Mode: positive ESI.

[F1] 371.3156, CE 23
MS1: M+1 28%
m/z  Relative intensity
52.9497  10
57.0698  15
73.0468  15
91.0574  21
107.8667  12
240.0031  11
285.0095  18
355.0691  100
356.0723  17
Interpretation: Reads as siloxane background ion. Eluted at 6.1 min.

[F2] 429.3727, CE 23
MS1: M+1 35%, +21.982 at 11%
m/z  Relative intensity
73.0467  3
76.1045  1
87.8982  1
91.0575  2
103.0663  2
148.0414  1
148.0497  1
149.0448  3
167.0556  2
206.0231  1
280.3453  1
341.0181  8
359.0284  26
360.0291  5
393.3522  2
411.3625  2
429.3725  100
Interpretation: Reads as siloxane background ion. Eluted at 6.1 min.

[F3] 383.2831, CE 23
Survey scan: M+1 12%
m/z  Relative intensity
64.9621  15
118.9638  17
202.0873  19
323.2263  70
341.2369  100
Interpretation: Candidate ion formulas, none certain: C19H41ClFN2O2+, score 0.25. Losses from the precursor: C3H6 to 341.2369. Eluted at 6.1 min.

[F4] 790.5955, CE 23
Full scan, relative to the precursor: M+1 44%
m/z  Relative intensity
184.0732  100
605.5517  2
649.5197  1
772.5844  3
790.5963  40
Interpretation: C43H85NO9P+; most likely C43H84NO9P as [M+H]+. No structure assigned. Eluted at 6.1 min.
Assigned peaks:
  790.5963 C43H85NO9P+ precursor
  184.0732 C5H15NO4P+

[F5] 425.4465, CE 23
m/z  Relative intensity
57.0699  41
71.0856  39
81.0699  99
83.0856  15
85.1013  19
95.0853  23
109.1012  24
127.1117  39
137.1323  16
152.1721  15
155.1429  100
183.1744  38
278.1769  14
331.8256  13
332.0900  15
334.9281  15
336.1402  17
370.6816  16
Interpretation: No confident match or formula. The spectrum may be mixed. Eluted at 6.1 min.

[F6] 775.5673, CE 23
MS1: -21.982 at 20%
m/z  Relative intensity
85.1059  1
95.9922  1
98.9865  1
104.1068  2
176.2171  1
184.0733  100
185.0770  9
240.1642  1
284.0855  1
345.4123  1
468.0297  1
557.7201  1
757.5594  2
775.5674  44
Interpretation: Likely the lipid PC 34:2;O (C42H80NO9P, [M+H]+). What was isolated is the M+1 isotope of that ion. Eluted at 6.1 min.

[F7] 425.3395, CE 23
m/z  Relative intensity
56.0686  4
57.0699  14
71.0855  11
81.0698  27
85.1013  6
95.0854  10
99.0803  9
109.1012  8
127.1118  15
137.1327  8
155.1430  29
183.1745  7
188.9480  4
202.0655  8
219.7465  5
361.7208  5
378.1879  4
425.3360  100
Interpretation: Candidate ion formulas, none certain: C27H46NaO2+, score 0.15. The spectrum may be mixed. Eluted at 6.1 min.

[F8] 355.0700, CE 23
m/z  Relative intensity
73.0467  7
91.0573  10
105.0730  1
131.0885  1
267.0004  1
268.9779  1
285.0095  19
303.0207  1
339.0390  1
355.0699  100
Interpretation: Reads as siloxane background ion. Eluted at 6.2 min.

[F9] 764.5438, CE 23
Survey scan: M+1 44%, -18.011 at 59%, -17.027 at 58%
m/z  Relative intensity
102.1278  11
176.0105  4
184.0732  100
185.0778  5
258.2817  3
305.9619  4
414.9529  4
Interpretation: Likely the lipid PS 34:0 (C40H78NO10P, [M+H]+). Eluted at 6.2 min.
Assigned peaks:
  184.0732 C5H15NO4P+
  176.0105 C5H7NO4P+
  102.1278 C6H16N+

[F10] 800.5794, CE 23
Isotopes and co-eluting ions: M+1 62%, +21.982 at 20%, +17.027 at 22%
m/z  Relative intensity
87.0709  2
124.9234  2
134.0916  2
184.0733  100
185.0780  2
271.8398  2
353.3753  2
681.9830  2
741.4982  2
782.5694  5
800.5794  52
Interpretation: Likely the lipid PC 36:3;O (C44H82NO9P, [M+H]+). Eluted at 6.2 min.
Assigned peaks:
  800.5794 C44H83NO9P+ precursor
  782.5694 C44H81NO8P+ (loss of H2O)
  184.0733 C5H15NO4P+

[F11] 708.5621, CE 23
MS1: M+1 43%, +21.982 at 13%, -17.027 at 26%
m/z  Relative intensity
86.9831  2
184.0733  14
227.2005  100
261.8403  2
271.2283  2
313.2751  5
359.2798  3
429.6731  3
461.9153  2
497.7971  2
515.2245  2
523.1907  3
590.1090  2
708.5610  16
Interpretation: Candidate ion formulas, none certain: C38H78NO10+, score 0.77. Eluted at 6.2 min.

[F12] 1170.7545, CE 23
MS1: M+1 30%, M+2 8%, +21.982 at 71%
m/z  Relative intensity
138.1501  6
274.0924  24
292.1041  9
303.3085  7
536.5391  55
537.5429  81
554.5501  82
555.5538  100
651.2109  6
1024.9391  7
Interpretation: Ion formula probably C58H109N2O21+. What was isolated is the M+1 isotope of that ion. Eluted at 6.3 min.

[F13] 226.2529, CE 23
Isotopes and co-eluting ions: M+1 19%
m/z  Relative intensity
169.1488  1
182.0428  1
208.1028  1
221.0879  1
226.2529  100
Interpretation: Ion formula probably C15H32N+. A better scan would help confirm this. Eluted at 6.3 min.

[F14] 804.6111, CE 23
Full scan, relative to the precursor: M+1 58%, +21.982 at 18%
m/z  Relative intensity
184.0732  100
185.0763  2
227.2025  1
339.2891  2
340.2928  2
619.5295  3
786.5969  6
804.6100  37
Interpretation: C44H87NO9P+; most likely C44H86NO9P as [M+H]+. No structure assigned. Likely class: Glycerophospholipids. Eluted at 6.3 min.
Assigned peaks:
  804.6100 C44H87NO9P+ precursor
  184.0732 C5H15NO4P+

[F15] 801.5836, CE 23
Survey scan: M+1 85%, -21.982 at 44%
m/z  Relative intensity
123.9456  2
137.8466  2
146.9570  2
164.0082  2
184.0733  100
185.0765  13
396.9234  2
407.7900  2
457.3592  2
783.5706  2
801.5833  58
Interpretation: Likely the lipid PC 36:3;O (C44H82NO9P, [M+H]+). What was isolated is the M+1 isotope of that ion. Eluted at 6.3 min.

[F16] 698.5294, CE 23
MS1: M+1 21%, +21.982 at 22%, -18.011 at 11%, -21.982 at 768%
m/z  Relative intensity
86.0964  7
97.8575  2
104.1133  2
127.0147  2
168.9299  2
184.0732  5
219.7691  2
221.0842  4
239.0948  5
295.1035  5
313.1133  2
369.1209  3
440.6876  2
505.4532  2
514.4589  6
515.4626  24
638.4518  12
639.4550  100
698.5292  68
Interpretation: Composition C37H75N2NaO6P+; not identified further. What was isolated is the M+1 isotope of that ion. Eluted at 6.4 min.

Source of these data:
Species: Homo sapiens
Mass spectrometer: Thermo Orbitrap Exploris 240
Treatment: mock infection
Strain: HFF-hTERT fibroblasts
Time: 24 hours post infection
Material: cultured fibroblast cells
Sample: infection status: Uninfected
Dataset: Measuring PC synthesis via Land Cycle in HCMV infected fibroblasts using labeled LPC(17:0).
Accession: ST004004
